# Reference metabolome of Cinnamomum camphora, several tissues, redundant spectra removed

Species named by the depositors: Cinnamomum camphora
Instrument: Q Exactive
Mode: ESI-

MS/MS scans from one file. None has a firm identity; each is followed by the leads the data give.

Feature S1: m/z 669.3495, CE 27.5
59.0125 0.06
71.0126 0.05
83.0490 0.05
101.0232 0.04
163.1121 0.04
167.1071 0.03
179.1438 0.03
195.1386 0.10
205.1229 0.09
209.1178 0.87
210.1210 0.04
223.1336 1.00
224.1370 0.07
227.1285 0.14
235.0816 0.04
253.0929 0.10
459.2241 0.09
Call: Ion formula probably C34H53O13-.
Assigned peaks: 195.1386 C12H19O2-; 205.1229 C13H17O2-; 209.1178 C12H17O3-; 223.1336 C13H19O3-; 227.1285 C12H19O4-; 235.0816 C9H15O7-; 253.0929 C9H17O8-; 459.2241 C22H35O10-

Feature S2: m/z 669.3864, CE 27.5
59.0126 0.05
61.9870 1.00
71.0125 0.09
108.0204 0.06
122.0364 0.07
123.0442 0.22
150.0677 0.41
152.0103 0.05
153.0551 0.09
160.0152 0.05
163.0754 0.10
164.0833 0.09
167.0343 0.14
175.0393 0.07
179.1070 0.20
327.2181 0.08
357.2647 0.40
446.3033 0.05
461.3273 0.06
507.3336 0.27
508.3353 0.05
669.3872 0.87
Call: Mass differences fit C6H10O5 to 507.3336. Low-mass fragments fit 122.0364 C5H4N3O-, 108.0204 C4H2N3O-.

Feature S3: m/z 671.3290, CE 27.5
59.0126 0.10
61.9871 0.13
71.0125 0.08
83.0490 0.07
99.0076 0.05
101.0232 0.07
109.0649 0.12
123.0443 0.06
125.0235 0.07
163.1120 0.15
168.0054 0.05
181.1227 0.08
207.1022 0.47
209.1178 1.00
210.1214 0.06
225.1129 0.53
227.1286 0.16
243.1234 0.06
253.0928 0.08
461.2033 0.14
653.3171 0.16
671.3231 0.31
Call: Ion formula probably C33H51O14-.
Assigned peaks: 123.0443 C7H7O2-; 163.1120 C11H15O-; 181.1227 C11H17O2-; 207.1022 C12H15O3-; 209.1178 C12H17O3-; 225.1129 C12H17O4-; 227.1286 C12H19O4-; 243.1234 C12H19O5-; 253.0928 C9H17O8-; 461.2033 C21H33O11-; 653.3171 C33H49O13- (H2O lost); 671.3231 precursor

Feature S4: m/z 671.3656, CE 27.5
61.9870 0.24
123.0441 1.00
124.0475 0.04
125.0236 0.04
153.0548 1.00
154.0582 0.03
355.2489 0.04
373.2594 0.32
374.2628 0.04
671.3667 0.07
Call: Formula candidates: C35H51N4O9- (score 0.10, explains 84%).

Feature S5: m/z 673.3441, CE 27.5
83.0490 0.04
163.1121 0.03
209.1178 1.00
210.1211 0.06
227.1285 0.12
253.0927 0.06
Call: Probably MGDG 24:4;O4, C33H54O14, as [M-H]-.
Assigned peaks: 209.1178 C12H17O3-; 227.1285 C12H19O4-; 253.0927 C9H17O8-

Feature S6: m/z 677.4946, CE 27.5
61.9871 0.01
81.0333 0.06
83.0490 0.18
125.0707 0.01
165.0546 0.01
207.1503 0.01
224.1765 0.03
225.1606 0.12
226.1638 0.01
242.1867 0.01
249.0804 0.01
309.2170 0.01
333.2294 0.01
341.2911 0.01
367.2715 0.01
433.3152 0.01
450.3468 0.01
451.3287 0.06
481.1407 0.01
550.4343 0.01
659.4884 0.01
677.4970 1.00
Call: Ion formula probably C36H65N6O6-.
Assigned peaks: 81.0333 C3H3N3-•; 207.1503 C12H19N2O-; 224.1765 C12H22N3O-; 225.1606 C12H21N2O2-; 242.1867 C12H24N3O2-; 367.2715 C19H35N4O3-; 433.3152 C19H41N6O5-; 451.3287 C24H43N4O4-; 550.4343 C30H56N5O4-; 659.4884 C36H63N6O5- (H2O lost); 677.4970 precursor

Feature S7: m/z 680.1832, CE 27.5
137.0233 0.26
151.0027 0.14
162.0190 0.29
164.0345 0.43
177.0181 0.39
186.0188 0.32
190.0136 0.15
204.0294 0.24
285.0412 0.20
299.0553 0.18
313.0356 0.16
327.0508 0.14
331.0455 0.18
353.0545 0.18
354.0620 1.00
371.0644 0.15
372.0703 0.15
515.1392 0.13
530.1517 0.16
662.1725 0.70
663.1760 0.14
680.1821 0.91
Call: Mass differences fit H2O to 662.1725.

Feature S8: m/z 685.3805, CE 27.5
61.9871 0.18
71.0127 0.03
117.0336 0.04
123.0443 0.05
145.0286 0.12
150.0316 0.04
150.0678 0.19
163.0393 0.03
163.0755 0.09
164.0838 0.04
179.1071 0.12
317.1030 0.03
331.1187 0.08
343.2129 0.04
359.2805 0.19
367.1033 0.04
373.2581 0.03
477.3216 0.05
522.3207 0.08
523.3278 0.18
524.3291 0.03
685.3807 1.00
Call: Mass differences fit C6H10O5 to 523.3278.

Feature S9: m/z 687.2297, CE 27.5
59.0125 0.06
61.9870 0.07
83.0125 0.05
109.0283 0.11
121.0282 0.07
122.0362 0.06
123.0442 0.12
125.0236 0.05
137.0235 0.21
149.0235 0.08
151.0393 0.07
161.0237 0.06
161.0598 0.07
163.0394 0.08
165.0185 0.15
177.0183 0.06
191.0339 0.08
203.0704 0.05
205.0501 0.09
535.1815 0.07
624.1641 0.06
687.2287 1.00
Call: Low-mass fragments fit 122.0362 C5H4N3O-.

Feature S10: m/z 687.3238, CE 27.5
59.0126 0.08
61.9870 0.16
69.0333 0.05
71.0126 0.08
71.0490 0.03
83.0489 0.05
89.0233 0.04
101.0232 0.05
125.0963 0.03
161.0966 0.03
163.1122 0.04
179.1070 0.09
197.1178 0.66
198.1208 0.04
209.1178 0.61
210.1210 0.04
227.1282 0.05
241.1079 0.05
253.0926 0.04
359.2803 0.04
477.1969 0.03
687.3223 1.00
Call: Ion formula probably C33H51O15-.
Assigned peaks: 125.0963 C8H13O-; 161.0966 C11H13O-; 163.1122 C11H15O-; 179.1070 C11H15O2-; 197.1178 C11H17O3-; 209.1178 C12H17O3-; 227.1282 C12H19O4-; 241.1079 C12H17O5-; 253.0926 C9H17O8-; 359.2803 C20H39O5-; 477.1969 C21H33O12-; 687.3223 precursor

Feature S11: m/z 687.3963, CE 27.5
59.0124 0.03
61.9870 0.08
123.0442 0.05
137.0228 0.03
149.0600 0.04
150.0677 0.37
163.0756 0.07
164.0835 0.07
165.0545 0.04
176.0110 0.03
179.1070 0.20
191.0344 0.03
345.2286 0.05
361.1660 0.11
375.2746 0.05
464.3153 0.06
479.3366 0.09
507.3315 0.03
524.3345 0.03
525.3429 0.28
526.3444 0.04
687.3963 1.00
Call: Formula candidates: C36H55N4O9- (score 0.09, explains 91%). Mass differences fit C6H10O5 to 525.3429.

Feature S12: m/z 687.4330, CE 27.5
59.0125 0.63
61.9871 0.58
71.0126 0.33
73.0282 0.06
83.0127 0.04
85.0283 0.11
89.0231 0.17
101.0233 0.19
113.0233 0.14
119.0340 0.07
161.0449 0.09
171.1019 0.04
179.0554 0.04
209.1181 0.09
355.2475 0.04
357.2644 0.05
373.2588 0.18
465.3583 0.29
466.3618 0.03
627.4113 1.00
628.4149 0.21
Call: Ion formula probably C36H63O12-.

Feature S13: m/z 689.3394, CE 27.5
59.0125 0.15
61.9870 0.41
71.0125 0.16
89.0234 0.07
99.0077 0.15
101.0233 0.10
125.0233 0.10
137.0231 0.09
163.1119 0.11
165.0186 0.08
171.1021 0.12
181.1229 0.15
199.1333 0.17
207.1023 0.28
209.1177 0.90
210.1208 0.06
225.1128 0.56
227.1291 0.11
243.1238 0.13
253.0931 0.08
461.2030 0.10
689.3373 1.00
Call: Ion formula probably C33H53O15-.
Assigned peaks: 165.0186 C8H5O4-; 171.1021 C9H15O3-; 181.1229 C11H17O2-; 199.1333 C11H19O3-; 207.1023 C12H15O3-; 209.1177 C12H17O3-; 225.1128 C12H17O4-; 227.1291 C12H19O4-; 243.1238 C12H19O5-; 253.0931 C9H17O8-; 461.2030 C21H33O11-; 689.3373 precursor

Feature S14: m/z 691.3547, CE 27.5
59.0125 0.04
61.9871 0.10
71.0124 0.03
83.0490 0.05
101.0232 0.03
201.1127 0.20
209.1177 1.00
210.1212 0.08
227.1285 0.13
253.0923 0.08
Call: Ion formula probably C33H55O15-.
Assigned peaks: 201.1127 C10H17O4-; 209.1177 C12H17O3-; 227.1285 C12H19O4-; 253.0923 C9H17O8-

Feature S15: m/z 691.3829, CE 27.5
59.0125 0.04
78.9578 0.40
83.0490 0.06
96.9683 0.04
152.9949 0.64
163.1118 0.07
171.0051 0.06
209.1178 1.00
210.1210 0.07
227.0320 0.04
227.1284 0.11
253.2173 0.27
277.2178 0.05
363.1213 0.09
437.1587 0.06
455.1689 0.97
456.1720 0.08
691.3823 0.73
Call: Ion formula probably C34H60O12P-.
Assigned peaks: 209.1178 C12H17O3-; 227.0320 C6H12O7P-; 227.1284 C12H19O4-; 253.2173 C16H29O2-; 277.2178 C18H29O2-; 363.1213 C15H24O8P-; 437.1587 C18H30O10P-; 455.1689 C18H32O11P-; 691.3823 precursor

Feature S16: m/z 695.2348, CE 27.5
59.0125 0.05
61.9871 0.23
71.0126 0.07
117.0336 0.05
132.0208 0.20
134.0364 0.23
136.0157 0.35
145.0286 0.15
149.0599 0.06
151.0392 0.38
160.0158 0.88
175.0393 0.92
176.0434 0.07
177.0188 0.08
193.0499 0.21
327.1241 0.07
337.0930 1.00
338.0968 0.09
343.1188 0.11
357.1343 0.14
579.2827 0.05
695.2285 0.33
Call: Formula candidates: C37H35N4O10- (score 0.10, explains 89%).

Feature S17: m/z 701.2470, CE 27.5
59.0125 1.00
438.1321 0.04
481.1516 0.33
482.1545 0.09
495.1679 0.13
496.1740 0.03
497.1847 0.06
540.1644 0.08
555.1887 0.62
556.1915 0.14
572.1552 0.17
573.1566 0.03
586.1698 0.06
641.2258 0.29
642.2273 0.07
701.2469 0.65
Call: Mass differences fit C2H4O2 to 641.2258, C6H10O4 to 555.1887.

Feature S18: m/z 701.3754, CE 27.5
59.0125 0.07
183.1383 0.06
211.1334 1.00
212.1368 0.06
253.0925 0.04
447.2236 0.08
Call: Unknown.

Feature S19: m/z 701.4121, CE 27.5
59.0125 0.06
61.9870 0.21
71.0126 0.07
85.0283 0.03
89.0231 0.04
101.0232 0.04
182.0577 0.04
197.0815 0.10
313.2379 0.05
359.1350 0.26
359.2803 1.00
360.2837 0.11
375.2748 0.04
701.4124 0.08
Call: Formula candidates: C37H57N4O9- (score 0.11, explains 89%).

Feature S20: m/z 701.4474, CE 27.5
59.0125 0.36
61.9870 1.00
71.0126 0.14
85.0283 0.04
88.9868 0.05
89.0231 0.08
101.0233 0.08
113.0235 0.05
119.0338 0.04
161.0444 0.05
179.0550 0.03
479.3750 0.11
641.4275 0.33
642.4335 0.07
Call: Ion formula probably C38H61N4O8-.

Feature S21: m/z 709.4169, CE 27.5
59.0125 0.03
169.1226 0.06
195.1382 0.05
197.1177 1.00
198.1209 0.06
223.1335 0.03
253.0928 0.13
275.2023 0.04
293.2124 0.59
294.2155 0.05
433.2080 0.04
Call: Ion formula probably C38H61O12-.
Assigned peaks: 169.1226 C10H17O2-; 197.1177 C11H17O3-; 253.0928 C9H17O8-; 275.2023 C18H27O2-; 293.2124 C18H29O3-

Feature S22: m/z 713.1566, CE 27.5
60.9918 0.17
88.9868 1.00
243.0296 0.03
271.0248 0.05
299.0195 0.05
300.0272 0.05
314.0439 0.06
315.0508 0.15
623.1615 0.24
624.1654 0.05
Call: Ion formula probably C30H33O20-.
